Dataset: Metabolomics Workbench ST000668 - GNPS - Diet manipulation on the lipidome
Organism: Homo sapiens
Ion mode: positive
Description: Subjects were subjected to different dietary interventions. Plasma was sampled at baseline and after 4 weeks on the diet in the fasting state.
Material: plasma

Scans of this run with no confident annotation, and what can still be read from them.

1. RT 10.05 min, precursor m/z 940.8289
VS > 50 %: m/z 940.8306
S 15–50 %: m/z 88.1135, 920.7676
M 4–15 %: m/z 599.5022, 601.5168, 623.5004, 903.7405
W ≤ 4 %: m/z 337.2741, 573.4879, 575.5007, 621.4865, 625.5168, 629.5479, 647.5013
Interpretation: Ion formula probably C60H110NO6+.

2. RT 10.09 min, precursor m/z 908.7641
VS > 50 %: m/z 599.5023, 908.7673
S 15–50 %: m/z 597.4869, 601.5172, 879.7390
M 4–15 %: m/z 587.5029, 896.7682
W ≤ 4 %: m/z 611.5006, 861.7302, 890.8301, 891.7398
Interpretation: C58H102NO6+; most likely C58H98O6 as [M+NH4]+. No structure assigned. Estimated probability 0.77.
Peak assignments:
- m/z 908.7673 precursor
- m/z 879.7390 C57H99O6+
- m/z 601.5172 C39H69O4+
- m/z 599.5023 C39H67O4+
- m/z 597.4869 C39H65O4+
- m/z 587.5029 C38H67O4+

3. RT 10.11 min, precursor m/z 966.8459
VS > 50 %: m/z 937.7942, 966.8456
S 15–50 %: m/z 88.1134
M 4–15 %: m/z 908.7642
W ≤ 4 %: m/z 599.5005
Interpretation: Ion formula probably C62H112NO6+. This scan alone may not settle the call.

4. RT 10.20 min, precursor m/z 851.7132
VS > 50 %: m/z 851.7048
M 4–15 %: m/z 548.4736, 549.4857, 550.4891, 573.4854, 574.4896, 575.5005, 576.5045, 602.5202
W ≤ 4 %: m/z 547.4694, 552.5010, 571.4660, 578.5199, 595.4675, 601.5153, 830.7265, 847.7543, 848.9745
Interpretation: Ion formula probably C53H96NaO6+. Estimated probability 0.69.

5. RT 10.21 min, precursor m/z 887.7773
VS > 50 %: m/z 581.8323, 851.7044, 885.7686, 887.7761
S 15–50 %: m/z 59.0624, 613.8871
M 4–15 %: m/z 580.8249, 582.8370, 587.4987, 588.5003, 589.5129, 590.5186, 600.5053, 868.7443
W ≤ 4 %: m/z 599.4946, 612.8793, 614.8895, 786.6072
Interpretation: Ion formula probably C55H103N2O6+. This ion alone may not settle the call.

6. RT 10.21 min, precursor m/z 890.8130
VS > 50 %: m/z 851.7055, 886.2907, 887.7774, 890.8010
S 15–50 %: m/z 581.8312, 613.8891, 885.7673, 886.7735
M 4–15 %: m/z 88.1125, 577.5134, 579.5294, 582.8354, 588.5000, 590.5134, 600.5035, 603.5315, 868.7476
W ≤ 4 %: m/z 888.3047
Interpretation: Ion formula probably C56H108NO6+. Some main peaks are unassigned, so the spectrum may be mixed.

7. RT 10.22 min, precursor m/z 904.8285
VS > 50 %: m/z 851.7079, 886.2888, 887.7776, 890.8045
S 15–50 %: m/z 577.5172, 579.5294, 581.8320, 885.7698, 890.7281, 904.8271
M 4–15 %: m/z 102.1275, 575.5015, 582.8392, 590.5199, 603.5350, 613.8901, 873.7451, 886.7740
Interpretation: Ion formula probably C57H110NO6+. Some main peaks are unassigned, so the spectrum may be mixed.

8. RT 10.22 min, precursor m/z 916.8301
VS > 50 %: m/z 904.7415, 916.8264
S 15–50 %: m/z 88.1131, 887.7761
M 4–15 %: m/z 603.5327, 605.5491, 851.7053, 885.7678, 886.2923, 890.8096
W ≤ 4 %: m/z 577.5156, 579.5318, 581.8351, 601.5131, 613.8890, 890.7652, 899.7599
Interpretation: Ion formula probably C58H110NO6+. This scan alone may not settle the call.
